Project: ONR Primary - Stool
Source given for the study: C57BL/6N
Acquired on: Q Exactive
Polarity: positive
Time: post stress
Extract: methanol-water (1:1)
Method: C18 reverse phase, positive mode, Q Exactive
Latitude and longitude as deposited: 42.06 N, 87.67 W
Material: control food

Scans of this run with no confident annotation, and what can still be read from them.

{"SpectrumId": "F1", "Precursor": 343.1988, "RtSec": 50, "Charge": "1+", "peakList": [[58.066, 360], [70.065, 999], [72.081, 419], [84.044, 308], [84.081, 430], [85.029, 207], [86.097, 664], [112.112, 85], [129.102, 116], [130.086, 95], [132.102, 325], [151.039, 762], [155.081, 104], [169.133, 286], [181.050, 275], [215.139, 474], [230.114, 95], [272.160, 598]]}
Tentative composition C15H27N4O5+. A better scan would help confirm this.
Candidates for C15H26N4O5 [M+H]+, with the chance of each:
- 0.12 Leu-Asn-Pro, CC(C)CC(N)C(=O)NC(CC(N)=O)C(=O)N1CCCC1C(=O)O
- 0.88 something else
Fragment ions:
- 58.066 C3H8N+
- 70.065 C4H8N+
- 72.081 C4H10N+
- 84.044 C4H6NO+
- 84.081 C5H10N+
- 85.029 C4H5O2+
- 86.097 C5H12N+
- 112.112 C7H14N+
- 129.102 C6H13N2O+
- 130.086 C6H12NO2+
- 132.102 C6H14NO2+
- 151.039 C8H7O3+
- 155.081 C7H11N2O2+
- 169.133 C9H17N2O+
- 181.050 C9H9O4+
- 215.139 C10H19N2O3+
- 230.114 C9H16N3O4+
- 272.160 C12H22N3O4+ (C3H5NO lost)

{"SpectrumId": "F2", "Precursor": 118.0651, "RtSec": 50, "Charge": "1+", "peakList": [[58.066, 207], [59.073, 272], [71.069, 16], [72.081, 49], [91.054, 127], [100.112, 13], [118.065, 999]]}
Ion formula C8H8N+; adduct and structure open. A better scan would help confirm this.

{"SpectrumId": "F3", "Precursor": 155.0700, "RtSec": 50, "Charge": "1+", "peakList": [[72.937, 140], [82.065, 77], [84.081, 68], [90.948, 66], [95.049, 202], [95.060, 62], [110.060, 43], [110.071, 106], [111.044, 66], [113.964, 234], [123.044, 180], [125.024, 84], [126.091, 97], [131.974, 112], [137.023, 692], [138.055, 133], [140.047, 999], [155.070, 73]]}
Ion C8H11O3+, likely [M+H]+ of C8H10O3; structure open.

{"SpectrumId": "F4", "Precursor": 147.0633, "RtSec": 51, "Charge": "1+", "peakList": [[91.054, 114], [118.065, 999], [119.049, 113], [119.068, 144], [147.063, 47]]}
No annotation.

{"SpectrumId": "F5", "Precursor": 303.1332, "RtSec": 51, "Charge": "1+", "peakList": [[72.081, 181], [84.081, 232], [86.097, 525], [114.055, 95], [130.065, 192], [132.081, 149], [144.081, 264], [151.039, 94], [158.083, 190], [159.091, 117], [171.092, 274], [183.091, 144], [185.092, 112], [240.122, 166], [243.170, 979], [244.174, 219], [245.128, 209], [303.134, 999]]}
Neutral losses: C5H8O4 to 171.092. By mass alone: 171.092 C11H11N2+, 159.091 C10H11N2+, 144.081 C10H10N+, 132.081 C9H10N+, 130.065 C9H8N+, 114.055 C5H8NO2+, 86.097 C5H12N+, 84.081 C5H10N+, 72.081 C4H10N+. Commonly read as 130.065 (indole methylene), 86.097 (leucine or isoleucine immonium), 84.081 (lysine or pipecolate immonium), though other structures fit.

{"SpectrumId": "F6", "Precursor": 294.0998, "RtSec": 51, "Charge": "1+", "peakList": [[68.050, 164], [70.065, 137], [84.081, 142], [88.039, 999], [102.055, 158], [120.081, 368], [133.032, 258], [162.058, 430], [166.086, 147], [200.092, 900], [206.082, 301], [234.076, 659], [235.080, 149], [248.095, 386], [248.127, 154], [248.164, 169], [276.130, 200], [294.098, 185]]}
Neutral losses: CH2O2 to 248.095, C5H8O4 to 162.058. By mass alone: 120.081 C8H10N+, 102.055 C4H8NO2+, 88.039 C3H6NO2+, 84.081 C5H10N+, 70.065 C4H8N+, 68.050 C4H6N+. Commonly read as 120.081 (phenylalanine immonium), though other structures fit.

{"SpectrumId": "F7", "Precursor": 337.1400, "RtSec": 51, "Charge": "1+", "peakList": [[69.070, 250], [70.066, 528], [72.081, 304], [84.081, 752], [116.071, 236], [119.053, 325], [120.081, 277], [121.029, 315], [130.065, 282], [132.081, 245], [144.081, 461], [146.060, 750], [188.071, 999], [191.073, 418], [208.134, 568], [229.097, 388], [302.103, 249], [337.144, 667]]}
Neutral losses: H2O + NH3 to 302.103. Tentative formulas, best first: C16H21N2O6+, score 0.58. The first would be C16H20N2O6 as [M+H]+. Under C16H21N2O6+: fragment formulas: 302.103 C16H16NO5+, 229.097 C13H13N2O2+, 208.134 C12H18NO2+, 188.071 C11H10NO2+, 146.060 C9H8NO+, 144.081 C10H10N+, 132.081 C9H10N+, 130.065 C9H8N+, 121.029 C7H5O2+, 120.081 C8H10N+, 116.071 C5H10NO2+, 84.081 C5H10N+, 72.081 C4H10N+, 70.066 C4H8N+, 69.070 C5H9+.

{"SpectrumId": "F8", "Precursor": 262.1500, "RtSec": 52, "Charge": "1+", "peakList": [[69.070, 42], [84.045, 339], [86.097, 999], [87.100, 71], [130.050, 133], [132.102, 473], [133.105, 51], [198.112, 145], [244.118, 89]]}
Unassigned.

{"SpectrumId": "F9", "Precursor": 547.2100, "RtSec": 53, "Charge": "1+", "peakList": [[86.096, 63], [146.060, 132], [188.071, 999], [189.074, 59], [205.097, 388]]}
By mass alone: 86.096 C5H12N+. Tentative formulas, best first: C27H35N2O8S+, score 0.17.

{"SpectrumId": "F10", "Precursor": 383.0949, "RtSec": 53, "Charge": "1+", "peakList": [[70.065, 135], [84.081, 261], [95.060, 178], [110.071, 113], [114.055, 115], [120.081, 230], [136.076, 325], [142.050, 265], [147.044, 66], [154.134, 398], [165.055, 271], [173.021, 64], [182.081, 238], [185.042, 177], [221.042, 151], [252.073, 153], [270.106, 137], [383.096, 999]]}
Neutral losses: C6H10O5 to 221.042. By mass alone: 154.134 C8H16N3+, 142.050 C6H8NO3+, 136.076 C8H10NO+, 120.081 C8H10N+, 114.055 C5H8NO2+, 110.071 C5H8N3+, 95.060 C5H7N2+, 84.081 C5H10N+, 70.065 C4H8N+. Commonly read as 136.076 (tyrosine immonium), 120.081 (phenylalanine immonium), 110.071 (histidine immonium), though other structures fit. Tentative formulas, best first: C14H19N6O3S2+, score 0.15.

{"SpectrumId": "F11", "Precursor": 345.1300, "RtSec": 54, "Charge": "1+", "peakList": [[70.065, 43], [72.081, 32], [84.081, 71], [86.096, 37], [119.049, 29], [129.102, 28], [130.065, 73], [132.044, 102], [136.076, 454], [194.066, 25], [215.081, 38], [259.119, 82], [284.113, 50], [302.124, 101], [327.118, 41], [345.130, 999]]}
Neutral losses: HNCO to 302.124. Tentative formulas, best first: C15H17N6O4+, score 0.55; C15H25N2O3S2+, score 0.22. The first would be C15H16N6O4 as [M+H]+. Under C15H17N6O4+: fragment formulas: 327.118 C15H15N6O3+, 302.124 C14H16N5O3+, 284.113 C14H14N5O2+, 259.119 C13H15N4O2+, 136.076 C8H10NO+, 132.044 C8H6NO+, 130.065 C9H8N+, 119.049 C8H7O+, 86.096 C5H12N+, 84.081 C5H10N+, 72.081 C4H10N+, 70.065 C4H8N+.

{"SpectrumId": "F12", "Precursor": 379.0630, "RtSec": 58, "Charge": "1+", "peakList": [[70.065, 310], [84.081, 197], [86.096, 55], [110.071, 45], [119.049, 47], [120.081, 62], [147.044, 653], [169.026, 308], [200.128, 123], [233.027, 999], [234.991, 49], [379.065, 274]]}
By mass alone: 120.081 C8H10N+, 86.096 C5H12N+, 84.081 C5H10N+, 70.065 C4H8N+. Commonly read as 84.081 (lysine or pipecolate immonium), 70.065 (proline immonium), though other structures fit. Tentative formulas, best first: C9H17N4NaO9P+, score 0.08.

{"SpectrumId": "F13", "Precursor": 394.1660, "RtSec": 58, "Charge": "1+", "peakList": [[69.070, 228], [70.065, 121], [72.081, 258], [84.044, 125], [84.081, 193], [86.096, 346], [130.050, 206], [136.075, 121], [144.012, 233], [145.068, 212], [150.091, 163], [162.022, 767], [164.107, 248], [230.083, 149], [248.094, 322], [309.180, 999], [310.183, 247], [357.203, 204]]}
By mass alone: 164.107 C10H14NO+, 150.091 C9H12NO+, 136.075 C8H10NO+, 130.050 C5H8NO3+, 86.096 C5H12N+, 84.081 C5H10N+, 84.044 C4H6NO+, 72.081 C4H10N+, 70.065 C4H8N+, 69.070 C5H9+. Commonly read as 86.096 (leucine or isoleucine immonium), 84.081 (lysine or pipecolate immonium), though other structures fit.

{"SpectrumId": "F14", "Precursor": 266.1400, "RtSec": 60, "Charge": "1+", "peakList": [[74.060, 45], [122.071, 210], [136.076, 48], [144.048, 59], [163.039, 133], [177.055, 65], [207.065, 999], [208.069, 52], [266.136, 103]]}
Ion C14H20NO4+, likely [M]+ of C14H20NO4; structure open.
Candidates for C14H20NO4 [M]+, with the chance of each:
- 0.31 Caffeoylcholine, C[N+](C)(C)CCOC(=O)C=Cc1ccc(O)c(O)c1
- 0.69 something else
Fragment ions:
- 74.060 C3H8NO+
- 136.076 C8H10NO+
- 163.039 C9H7O3+
- 177.055 C10H9O3+ (C4H11NO lost)
- 207.065 C11H11O4+ (C3H9N lost)
- 266.136 C14H20NO4+ precursor

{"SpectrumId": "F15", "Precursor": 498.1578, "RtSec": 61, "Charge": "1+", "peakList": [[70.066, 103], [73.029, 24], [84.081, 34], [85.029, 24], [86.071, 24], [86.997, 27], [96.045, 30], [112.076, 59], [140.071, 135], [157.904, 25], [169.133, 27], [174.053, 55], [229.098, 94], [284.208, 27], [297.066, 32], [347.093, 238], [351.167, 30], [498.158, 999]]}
Tentative composition C20H29NNaO12+.
Candidates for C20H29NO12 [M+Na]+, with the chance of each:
- 0.09 CC(=O)Nc1ccc(OC2OC(CO)C(OC3OC(CO)C(O)C(O)C3O)C(O)C2O)cc1
- 0.07 NC(=O)C(OC1OC(COC2OC(CO)C(O)C(O)C2O)C(O)C(O)C1O)c1ccccc1
- 0.03 CC(=O)Nc1ccc(OC2OC(COC3OC(CO)C(O)C(O)C3O)C(O)C(O)C2O)cc1 (in silico)
- 0.81 something else
Fragment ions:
- 70.066 C4H8N+
- 73.029 C3H5O2+
- 84.081 C5H10N+
- 85.029 C4H5O2+
- 96.045 C5H6NO+
- 112.076 C6H10NO+
- 140.071 C7H10NO2+
- 174.053 C8H9NNaO2+
- 351.167 C18H25NO6+•
- 498.158 C20H29NNaO12+ precursor

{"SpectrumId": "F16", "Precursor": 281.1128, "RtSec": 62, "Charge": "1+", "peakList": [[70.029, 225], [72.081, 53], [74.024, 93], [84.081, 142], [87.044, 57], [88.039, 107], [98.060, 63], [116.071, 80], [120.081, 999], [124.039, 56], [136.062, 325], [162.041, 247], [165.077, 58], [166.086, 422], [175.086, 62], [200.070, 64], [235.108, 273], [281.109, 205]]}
Likely Asp-Phe, NC(CC(=O)O)C(=O)NC(Cc1ccccc1)C(=O)O or a close isomer (C13H16N2O5, [M+H]+).
Candidates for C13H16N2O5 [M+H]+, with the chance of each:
- 0.71 Asp-Phe, NC(CC(=O)O)C(=O)NC(Cc1ccccc1)C(=O)O
- 0.13 beta-aspartyl-phenylalanine, NC(CC(=O)NC(Cc1ccccc1)C(=O)O)C(=O)O
- 0.16 something else
Fragment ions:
- 70.029 C3H4NO+
- 72.081 C4H10N+
- 74.024 C2H4NO2+
- 84.081 C5H10N+
- 87.044 C4H7O2+
- 88.039 C3H6NO2+
- 98.060 C5H8NO+
- 116.071 C5H10NO2+
- 120.081 C8H10N+
- 124.039 C6H6NO2+
- 165.077 C6H13O5+
- 166.086 C9H12NO2+
- 175.086 C10H11N2O+
- 200.070 C12H10NO2+ (CH7NO3 lost)
- 235.108 C12H15N2O3+ (CH2O2 lost)

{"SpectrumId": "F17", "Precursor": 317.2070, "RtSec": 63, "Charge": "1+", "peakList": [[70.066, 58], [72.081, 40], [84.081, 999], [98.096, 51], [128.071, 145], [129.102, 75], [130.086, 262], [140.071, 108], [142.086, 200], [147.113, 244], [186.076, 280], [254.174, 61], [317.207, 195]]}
Ion C15H29N2O5+, likely [M+H]+ of C15H28N2O5; structure open.
Candidates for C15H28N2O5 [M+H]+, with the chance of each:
- 0.10 9-[[(5S)-5-amino-5-carboxypentyl]amino]-9-oxononanoic acid, NC(CCCCNC(=O)CCCCCCCC(=O)O)C(=O)O
- 0.08 9-[[(1S)-5-amino-1-carboxypentyl]amino]-9-oxononanoic acid, NCCCCC(NC(=O)CCCCCCCC(=O)O)C(=O)O (in silico)
- 0.82 something else
Fragment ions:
- 70.066 C4H8N+
- 72.081 C4H10N+
- 84.081 C5H10N+
- 98.096 C6H12N+
- 128.071 C6H10NO2+
- 129.102 C6H13N2O+
- 130.086 C6H12NO2+
- 140.071 C7H10NO2+
- 142.086 C7H12NO2+
- 147.113 C6H15N2O2+
- 186.076 C8H12NO4+
- 254.174 C14H24NO3+ (CH5NO2 lost)
- 317.207 C15H29N2O5+ precursor

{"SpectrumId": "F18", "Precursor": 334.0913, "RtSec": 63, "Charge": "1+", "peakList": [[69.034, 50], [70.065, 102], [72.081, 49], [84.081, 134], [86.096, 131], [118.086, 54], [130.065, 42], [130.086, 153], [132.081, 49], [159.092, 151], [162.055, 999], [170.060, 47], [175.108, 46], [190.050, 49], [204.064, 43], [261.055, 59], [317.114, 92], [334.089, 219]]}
By mass alone: 159.092 C10H11N2+, 130.086 C6H12NO2+, 118.086 C5H12NO2+, 86.096 C5H12N+, 84.081 C5H10N+, 70.065 C4H8N+, 69.034 C4H5O+. Commonly read as 159.092 (tryptophan immonium), though other structures fit.

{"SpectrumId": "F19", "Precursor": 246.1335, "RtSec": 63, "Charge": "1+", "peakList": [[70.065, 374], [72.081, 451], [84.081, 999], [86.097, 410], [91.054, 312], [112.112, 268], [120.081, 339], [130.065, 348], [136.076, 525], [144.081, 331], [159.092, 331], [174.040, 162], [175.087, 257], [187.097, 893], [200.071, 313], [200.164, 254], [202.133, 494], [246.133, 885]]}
Tentative composition C11H20NO5+.
Fragment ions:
- 70.065 C4H8N+
- 72.081 C4H10N+
- 84.081 C5H10N+
- 86.097 C5H12N+
- 91.054 C7H7+
- 112.112 C7H14N+
- 120.081 C8H10N+
- 130.065 C9H8N+
- 136.076 C8H10NO+
- 144.081 C10H10N+
- 174.040 C6H8NO5+ (C5H12 lost)
- 187.097 C9H15O4+ (C2H5NO lost)
- 246.133 C11H20NO5+ precursor

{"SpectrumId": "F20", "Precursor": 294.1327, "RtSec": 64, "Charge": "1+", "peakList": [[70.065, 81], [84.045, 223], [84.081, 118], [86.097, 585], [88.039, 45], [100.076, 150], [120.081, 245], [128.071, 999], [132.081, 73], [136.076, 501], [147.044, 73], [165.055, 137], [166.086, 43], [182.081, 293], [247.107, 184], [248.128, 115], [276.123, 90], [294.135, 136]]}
Tentative composition C15H20NO5+. A better scan would help confirm this.
Fragment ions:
- 70.065 C4H8N+
- 84.045 C4H6NO+
- 84.081 C5H10N+
- 86.097 C5H12N+
- 88.039 C3H6NO2+
- 100.076 C5H10NO+
- 120.081 C8H10N+
- 128.071 C6H10NO2+
- 132.081 C9H10N+
- 136.076 C8H10NO+
- 147.044 C9H7O2+
- 165.055 C9H9O3+
- 166.086 C9H12NO2+
- 182.081 C9H12NO3+
- 248.128 C14H18NO3+ (CH2O2 lost)
- 276.123 C15H18NO4+ (H2O lost)
- 294.135 C15H20NO5+ precursor

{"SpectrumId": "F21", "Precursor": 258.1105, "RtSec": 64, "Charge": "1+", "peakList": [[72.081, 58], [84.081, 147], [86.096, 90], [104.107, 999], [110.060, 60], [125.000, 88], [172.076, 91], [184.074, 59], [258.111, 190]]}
By mass alone: 110.060 C6H8NO+, 104.107 C5H14NO+, 86.096 C5H12N+, 84.081 C5H10N+, 72.081 C4H10N+. Commonly read as 104.107 (choline), though other structures fit. Tentative formulas, best first: C8H21NO6P+, score 0.12. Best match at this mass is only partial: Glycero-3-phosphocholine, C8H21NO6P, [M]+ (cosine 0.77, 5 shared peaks).

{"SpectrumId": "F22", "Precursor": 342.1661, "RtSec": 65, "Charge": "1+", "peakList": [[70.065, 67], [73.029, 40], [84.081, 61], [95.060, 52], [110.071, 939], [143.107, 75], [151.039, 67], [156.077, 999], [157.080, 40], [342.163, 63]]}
Tentative composition C15H24N3O6+. A better scan would help confirm this.
Fragment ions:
- 70.065 C4H8N+
- 73.029 C3H5O2+
- 84.081 C5H10N+
- 95.060 C5H7N2+
- 110.071 C5H8N3+
- 143.107 C8H15O2+
- 151.039 C8H7O3+
- 156.077 C6H10N3O2+
- 342.163 C15H24N3O6+ precursor

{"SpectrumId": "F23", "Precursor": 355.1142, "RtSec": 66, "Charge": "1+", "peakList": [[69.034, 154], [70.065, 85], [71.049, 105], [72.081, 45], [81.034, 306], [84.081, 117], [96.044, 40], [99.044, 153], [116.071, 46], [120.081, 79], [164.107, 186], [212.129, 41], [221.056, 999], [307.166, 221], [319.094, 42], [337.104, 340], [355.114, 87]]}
Tentative composition C15H19N2O8+.
Fragment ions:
- 69.034 C4H5O+
- 70.065 C4H8N+
- 71.049 C4H7O+
- 72.081 C4H10N+
- 81.034 C5H5O+
- 84.081 C5H10N+
- 96.044 C5H6NO+
- 99.044 C5H7O2+
- 116.071 C5H10NO2+
- 120.081 C8H10N+
- 164.107 C10H14NO+
- 221.056 C10H9N2O4+
- 319.094 C15H15N2O6+ (2 H2O lost)
- 337.104 C15H17N2O7+ (H2O lost)
- 355.114 C15H19N2O8+ precursor

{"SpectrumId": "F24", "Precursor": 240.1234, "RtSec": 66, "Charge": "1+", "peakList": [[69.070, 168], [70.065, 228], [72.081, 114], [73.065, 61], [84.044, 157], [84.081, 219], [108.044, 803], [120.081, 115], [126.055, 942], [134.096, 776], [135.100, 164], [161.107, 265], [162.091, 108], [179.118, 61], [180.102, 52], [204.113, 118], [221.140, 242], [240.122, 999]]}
Ion C12H18NO4+, likely [M+H]+ of C12H17NO4; structure open.
Fragment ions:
- 69.070 C5H9+
- 70.065 C4H8N+
- 72.081 C4H10N+
- 73.065 C4H9O+
- 84.044 C4H6NO+
- 84.081 C5H10N+
- 108.044 C6H6NO+
- 120.081 C8H10N+
- 126.055 C6H8NO2+
- 134.096 C9H12N+
- 162.091 C10H12NO+ (C2H6O3 lost)
- 180.102 C10H14NO2+ (C2H4O2 lost)
- 240.122 C12H18NO4+ precursor

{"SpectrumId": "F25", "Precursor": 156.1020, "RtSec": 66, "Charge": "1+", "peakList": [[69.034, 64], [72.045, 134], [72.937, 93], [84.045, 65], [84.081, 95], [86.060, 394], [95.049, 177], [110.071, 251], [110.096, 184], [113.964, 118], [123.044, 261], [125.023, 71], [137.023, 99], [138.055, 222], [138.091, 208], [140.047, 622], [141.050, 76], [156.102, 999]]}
Tentative composition C8H14NO2+. Another ion of the same compound would help confirm this.
